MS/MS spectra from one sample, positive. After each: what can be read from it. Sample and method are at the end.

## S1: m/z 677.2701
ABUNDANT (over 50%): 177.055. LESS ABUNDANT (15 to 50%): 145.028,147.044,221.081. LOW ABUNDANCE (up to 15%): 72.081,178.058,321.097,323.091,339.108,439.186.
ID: Ranked ion formulas (unconfirmed): C36H41N2O11+ (score 0.23, explains 100%). By mass alone: 72.081 C4H10N+. Retention time: 211 s.

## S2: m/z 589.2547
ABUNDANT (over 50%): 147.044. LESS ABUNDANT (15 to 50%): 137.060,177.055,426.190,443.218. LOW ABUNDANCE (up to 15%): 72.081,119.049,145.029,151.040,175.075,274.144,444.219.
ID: Ion formula probably C33H37N2O8+. Retention time: 211 s.
Assigned peaks: 443.218 C24H31N2O6+ | 426.190 C24H28NO6+ | 274.144 C16H20NO3+ | 177.055 C10H9O3+ | 175.075 C11H11O2+ | 151.040 C8H7O3+ | 147.044 C9H7O2+ | 145.029 C9H5O2+ | 137.060 C8H9O2+ | 119.049 C8H7O+

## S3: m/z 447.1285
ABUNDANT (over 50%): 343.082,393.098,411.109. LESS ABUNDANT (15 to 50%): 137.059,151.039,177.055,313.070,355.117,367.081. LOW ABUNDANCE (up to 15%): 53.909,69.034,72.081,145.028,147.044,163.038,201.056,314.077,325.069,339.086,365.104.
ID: [M+H]+ of C22H22O10; a weak lead is COc1cc(-c2cc(=O)c3c(O)c(C4OC(C)C(O)C(O)C4O)c(O)cc3o2)ccc1O or something close to it. Retention time: 212 s.
Assigned peaks: 411.109 C22H19O8+ (2 H2O lost) | 393.098 C22H17O7+ (3 H2O lost) | 367.081 C20H15O7+ (C2H8O3 lost) | 355.117 C20H19O6+ (C2H4O4 lost) | 343.082 C18H15O7+ | 339.086 C19H15O6+ | 313.070 C17H13O6+ | 201.056 C12H9O3+ | 177.055 C10H9O3+ | 151.039 C8H7O3+ | 147.044 C9H7O2+ | 145.028 C9H5O2+ | 137.059 C8H9O2+ | 69.034 C4H5O+

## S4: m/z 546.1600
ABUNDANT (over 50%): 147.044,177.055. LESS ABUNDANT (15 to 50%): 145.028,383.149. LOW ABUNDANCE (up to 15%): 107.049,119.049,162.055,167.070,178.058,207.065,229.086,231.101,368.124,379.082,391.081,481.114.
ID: Ion formula probably C26H28NO12+. Retention time: 213 s.
Assigned peaks: 383.149 C22H23O6+ | 207.065 C11H11O4+ | 177.055 C10H9O3+ | 167.070 C9H11O3+ | 162.055 C9H8NO2+ | 147.044 C9H7O2+ | 145.028 C9H5O2+ | 119.049 C8H7O+

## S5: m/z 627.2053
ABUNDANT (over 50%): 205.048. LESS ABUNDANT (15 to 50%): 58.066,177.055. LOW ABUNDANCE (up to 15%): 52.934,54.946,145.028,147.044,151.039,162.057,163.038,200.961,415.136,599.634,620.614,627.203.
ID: Ion formula probably C30H36NaO13+. Another ion of the same compound would help confirm this. Retention time: 216 s.
Assigned peaks: 627.203 C30H36NaO13+ (precursor) | 415.136 C20H24NaO8+ | 205.048 C9H10NaO4+ | 177.055 C10H9O3+ | 163.038 C9H7O3+ | 151.039 C8H7O3+ | 147.044 C9H7O2+ | 145.028 C9H5O2+

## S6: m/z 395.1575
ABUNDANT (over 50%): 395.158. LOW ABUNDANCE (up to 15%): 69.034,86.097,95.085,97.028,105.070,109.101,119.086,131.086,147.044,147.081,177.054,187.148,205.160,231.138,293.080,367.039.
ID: Ranked ion formulas (unconfirmed): C20H24N2NaO5+ (score 0.09, explains 89%). By mass alone: 131.086 C10H11+, 119.086 C9H11+, 109.101 C8H13+, 105.070 C8H9+, 97.028 C5H5O2+, 95.085 C7H11+, 86.097 C5H12N+, 69.034 C4H5O+. Possible markers: 86.097 (leucine or isoleucine immonium). Retention time: 219 s.

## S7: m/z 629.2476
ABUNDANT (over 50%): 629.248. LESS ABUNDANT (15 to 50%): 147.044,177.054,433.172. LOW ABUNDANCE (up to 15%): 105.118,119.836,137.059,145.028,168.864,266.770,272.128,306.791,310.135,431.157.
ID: Ion C33H38N2NaO9+, likely [M+Na]+ of C33H38N2O9; structure open. Another ion of the same compound would help confirm this. Retention time: 222 s.
Assigned peaks: 629.248 C33H38N2NaO9+ (precursor) | 433.172 C23H26N2NaO5+ | 431.157 C23H24N2NaO5+ | 310.135 C23H18O+• | 272.128 C16H18NO3+ | 177.054 C10H9O3+ | 147.044 C9H7O2+ | 145.028 C9H5O2+ | 137.059 C8H9O2+

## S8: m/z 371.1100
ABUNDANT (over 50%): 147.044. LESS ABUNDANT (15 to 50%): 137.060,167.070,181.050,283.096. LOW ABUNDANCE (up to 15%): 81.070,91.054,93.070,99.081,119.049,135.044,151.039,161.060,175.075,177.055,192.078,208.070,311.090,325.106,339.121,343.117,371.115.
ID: Ion formula probably C18H20NaO7+. Retention time: 223 s.
Assigned peaks: 311.090 C18H15O5+ (H5NaO2 lost) | 283.096 C17H15O4+ (CH5NaO3 lost) | 192.078 C11H12O3+• | 181.050 C9H9O4+ | 177.055 C10H9O3+ | 175.075 C11H11O2+ | 167.070 C9H11O3+ | 161.060 C10H9O2+ | 151.039 C8H7O3+ | 147.044 C9H7O2+ | 137.060 C8H9O2+ | 135.044 C8H7O2+ | 119.049 C8H7O+ | 99.081 C6H11O+ | 93.070 C7H9+ | 91.054 C7H7+ | 81.070 C6H9+

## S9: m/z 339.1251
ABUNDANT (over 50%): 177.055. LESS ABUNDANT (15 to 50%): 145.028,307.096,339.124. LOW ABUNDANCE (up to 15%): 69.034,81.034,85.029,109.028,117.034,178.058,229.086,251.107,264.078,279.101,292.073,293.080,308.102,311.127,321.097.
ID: By mass alone: 109.028 C6H5O2+, 81.034 C5H5O+. Retention time: 228 s.

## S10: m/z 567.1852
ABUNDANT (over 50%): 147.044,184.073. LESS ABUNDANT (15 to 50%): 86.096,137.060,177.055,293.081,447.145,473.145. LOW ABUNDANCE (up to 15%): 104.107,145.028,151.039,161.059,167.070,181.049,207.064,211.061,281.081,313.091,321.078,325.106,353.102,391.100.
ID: By mass alone: 104.107 C5H14NO+, 86.096 C5H12N+. Retention time: 231 s.

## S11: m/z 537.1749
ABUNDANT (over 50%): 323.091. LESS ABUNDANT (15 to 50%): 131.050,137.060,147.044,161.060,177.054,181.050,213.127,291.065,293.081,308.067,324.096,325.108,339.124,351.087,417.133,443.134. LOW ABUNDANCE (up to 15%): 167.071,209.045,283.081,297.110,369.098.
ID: By mass alone: 167.071 C9H11O3+, 137.060 C8H9O2+. Retention time: 233 s.

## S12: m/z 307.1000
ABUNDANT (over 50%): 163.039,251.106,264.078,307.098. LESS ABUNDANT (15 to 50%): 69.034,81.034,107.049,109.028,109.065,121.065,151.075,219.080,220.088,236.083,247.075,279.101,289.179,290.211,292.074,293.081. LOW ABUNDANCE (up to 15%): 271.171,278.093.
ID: By mass alone: 121.065 C8H9O+, 109.065 C7H9O+, 109.028 C6H5O2+, 107.049 C7H7O+, 81.034 C5H5O+, 69.034 C4H5O+. Retention time: 235 s.

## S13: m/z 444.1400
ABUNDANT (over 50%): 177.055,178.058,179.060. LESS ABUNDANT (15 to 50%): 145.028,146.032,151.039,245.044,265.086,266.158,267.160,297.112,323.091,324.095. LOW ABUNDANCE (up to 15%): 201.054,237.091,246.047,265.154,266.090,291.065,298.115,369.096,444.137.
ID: Not annotated. Retention time: 237 s.

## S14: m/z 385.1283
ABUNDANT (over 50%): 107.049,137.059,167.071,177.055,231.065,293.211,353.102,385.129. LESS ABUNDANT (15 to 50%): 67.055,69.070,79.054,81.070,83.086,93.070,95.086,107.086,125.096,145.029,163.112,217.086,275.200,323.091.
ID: Ion formula probably C21H21O7+. Retention time: 243 s.
Assigned peaks: 385.129 C21H21O7+ (precursor) | 353.102 C20H17O6+ (CH4O lost) | 323.091 C19H15O5+ (C2H6O2 lost) | 231.065 C13H11O4+ | 217.086 C13H13O3+ | 177.055 C10H9O3+ | 167.071 C9H11O3+ | 163.112 C11H15O+ | 145.029 C9H5O2+ | 137.059 C8H9O2+ | 125.096 C8H13O+ | 107.086 C8H11+ | 107.049 C7H7O+ | 95.086 C7H11+ | 93.070 C7H9+ | 83.086 C6H11+ | 81.070 C6H9+ | 79.054 C6H7+ | 69.070 C5H9+ | 67.055 C5H7+

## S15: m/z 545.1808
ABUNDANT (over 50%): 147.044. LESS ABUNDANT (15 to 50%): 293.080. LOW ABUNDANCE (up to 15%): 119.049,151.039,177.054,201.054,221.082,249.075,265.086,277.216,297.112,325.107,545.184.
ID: Ion formula probably C31H29O9+. A better scan would help confirm this. Retention time: 244 s.
Assigned peaks: 545.184 C31H29O9+ (precursor) | 325.107 C19H17O5+ | 297.112 C18H17O4+ | 293.080 C18H13O4+ | 265.086 C17H13O3+ | 249.075 C13H13O5+ | 177.054 C10H9O3+ | 151.039 C8H7O3+ | 147.044 C9H7O2+ | 119.049 C8H7O+

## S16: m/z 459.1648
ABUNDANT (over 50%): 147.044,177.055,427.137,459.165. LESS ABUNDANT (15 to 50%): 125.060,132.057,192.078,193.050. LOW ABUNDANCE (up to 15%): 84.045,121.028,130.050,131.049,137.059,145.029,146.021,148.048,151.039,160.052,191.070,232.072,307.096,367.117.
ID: The ion is C24H27O9+. Retention time: 247 s.
Assigned peaks: 459.165 C24H27O9+ (precursor) | 367.117 C21H19O6+ (C3H8O3 lost) | 307.096 C19H15O4+ | 193.050 C10H9O4+ | 192.078 C11H12O3+• | 191.070 C11H11O3+ | 177.055 C10H9O3+ | 151.039 C8H7O3+ | 147.044 C9H7O2+ | 145.029 C9H5O2+ | 137.059 C8H9O2+ | 132.057 C9H8O+• | 131.049 C9H7O+ | 125.060 C7H9O2+ | 121.028 C7H5O2+

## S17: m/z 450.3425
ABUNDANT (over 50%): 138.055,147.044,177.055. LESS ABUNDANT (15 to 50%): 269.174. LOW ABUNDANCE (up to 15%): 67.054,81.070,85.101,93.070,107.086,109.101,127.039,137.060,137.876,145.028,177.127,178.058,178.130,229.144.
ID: By mass alone: 138.055 C7H8NO2+, 137.060 C8H9O2+, 127.039 C6H7O3+, 109.101 C8H13+, 107.086 C8H11+, 93.070 C7H9+, 85.101 C6H13+, 81.070 C6H9+, 67.054 C5H7+. Retention time: 250 s.

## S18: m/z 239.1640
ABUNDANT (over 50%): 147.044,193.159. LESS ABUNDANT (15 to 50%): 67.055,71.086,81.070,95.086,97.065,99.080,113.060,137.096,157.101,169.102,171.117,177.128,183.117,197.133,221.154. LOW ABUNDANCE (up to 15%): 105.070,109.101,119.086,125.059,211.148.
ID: The ion is C14H23O3+. Retention time: 252 s.
Assigned peaks: 221.154 C14H21O2+ (H2O lost) | 193.159 C13H21O+ (CH2O2 lost) | 177.128 C12H17O+ (C2H6O2 lost) | 171.117 C13H15+ (CH8O3 lost) | 169.102 C13H13+ (CH10O3 lost) | 157.101 C12H13+ (C2H10O3 lost) | 137.096 C9H13O+ | 125.059 C7H9O2+ | 119.086 C9H11+ | 113.060 C6H9O2+ | 109.101 C8H13+ | 105.070 C8H9+ | 99.080 C6H11O+ | 97.065 C6H9O+ | 95.086 C7H11+ | 81.070 C6H9+ | 71.086 C5H11+ | 67.055 C5H7+

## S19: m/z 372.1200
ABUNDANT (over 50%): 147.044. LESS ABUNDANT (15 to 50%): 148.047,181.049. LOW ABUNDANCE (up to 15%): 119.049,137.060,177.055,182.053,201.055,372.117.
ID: Ranked ion formulas (unconfirmed): C18H18N3O6+ (score 0.14, explains 98%). By mass alone: 137.060 C8H9O2+. Retention time: 253 s.

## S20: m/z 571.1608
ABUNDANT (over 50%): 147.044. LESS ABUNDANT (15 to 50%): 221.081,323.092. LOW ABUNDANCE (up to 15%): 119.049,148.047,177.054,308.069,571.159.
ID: Ion formula probably C32H27O10+. Retention time: 253 s.
Assigned peaks: 571.159 C32H27O10+ (precursor) | 323.092 C19H15O5+ | 221.081 C12H13O4+ | 177.054 C10H9O3+ | 147.044 C9H7O2+ | 119.049 C8H7O+

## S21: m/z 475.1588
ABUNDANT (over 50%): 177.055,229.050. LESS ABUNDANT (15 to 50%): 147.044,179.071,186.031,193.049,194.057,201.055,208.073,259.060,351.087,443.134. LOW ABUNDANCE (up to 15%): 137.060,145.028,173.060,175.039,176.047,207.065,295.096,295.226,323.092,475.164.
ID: Ion formula probably C24H27O10+. Retention time: 255 s.
Assigned peaks: 475.164 C24H27O10+ (precursor) | 443.134 C23H23O9+ (CH4O lost) | 323.092 C19H15O5+ | 295.096 C18H15O4+ | 259.060 C14H11O5+ | 229.050 C13H9O4+ | 208.073 C11H12O4+• | 207.065 C11H11O4+ | 201.055 C12H9O3+ | 194.057 C10H10O4+• | 193.049 C10H9O4+ | 186.031 C11H6O3+• | 179.071 C10H11O3+ | 177.055 C10H9O3+ | 175.039 C10H7O3+ | 173.060 C11H9O2+ | 147.044 C9H7O2+ | 145.028 C9H5O2+ | 137.060 C8H9O2+

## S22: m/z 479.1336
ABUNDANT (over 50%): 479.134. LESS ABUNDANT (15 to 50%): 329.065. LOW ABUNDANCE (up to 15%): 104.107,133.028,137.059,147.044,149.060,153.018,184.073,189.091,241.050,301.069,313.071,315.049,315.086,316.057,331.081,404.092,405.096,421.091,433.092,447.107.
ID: Ion C26H23O9+, likely [M+H]+ of C26H22O9; structure open. Retention time: 259 s.
Assigned peaks: 479.134 C26H23O9+ (precursor) | 447.107 C25H19O8+ (CH4O lost) | 433.092 C24H17O8+ (C2H6O lost) | 421.091 C23H17O8+ (C3H6O lost) | 405.096 C23H17O7+ (C3H6O2 lost) | 331.081 C17H15O7+ | 329.065 C17H13O7+ | 316.057 C16H12O7+• | 315.086 C17H15O6+ | 313.071 C17H13O6+ | 241.050 C14H9O4+ | 189.091 C12H13O2+ | 184.073 C9H12O4+• | 153.018 C7H5O4+ | 149.060 C9H9O2+ | 147.044 C9H7O2+ | 137.059 C8H9O2+ | 133.028 C8H5O2+

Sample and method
Source given for the study: C57BL/6N
Acquired on: Q Exactive
Study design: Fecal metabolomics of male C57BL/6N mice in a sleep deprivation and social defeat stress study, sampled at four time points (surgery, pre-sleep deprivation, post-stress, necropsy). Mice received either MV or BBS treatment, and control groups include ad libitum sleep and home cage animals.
This injection: material: rodent bedding; extract: methanol-water (1:1); time: post stress; method: C18 reverse phase, positive mode, Q Exactive; latitude and longitude as deposited: 42.06 N, 87.67 W
Title: ONR Primary - Stool
